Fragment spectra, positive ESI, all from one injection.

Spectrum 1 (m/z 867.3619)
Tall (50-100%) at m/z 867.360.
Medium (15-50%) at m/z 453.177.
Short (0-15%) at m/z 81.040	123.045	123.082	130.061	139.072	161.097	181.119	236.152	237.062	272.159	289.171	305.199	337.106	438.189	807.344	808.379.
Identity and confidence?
Precursor loses C2H4O2 to 807.344. No formula scored well. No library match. Eluted at 365 s.

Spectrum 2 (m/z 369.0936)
Tall (50-100%) at m/z 105.034 [C7H5O+]	149.059 [C9H9O2+].
Medium (15-50%) at m/z 152.993	217.050 [C12H9O4+]	268.266.
Short (0-15%) at m/z 95.087	97.066	120.084	150.066	159.124	180.985	210.092	218.049	229.032 [C7H10NaO7+]	231.113	285.065	291.980	335.197.
Best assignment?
Best ion formula, uncertain: C18H18NaO7+. Eluted at 364 s.

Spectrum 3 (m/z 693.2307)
Tall (50-100%) at m/z 337.104 [C18H18NaO5+].
Medium (15-50%) at m/z 379.116.
Short (0-15%) at m/z 338.108	365.137 [C22H21O5+]	381.127 [C29H17O+].
What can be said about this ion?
Best ion formula, uncertain: C31H42NaO16+. A better scan would help confirm this. Eluted at 363 s.

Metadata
Organism: Homo sapiens
MS platform: maXis
Study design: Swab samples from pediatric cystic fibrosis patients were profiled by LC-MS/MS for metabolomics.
Clinical group: pediatric cystic fibrosis
Method: maXis LC-MS/MS
Dataset: Pediatric CF samples
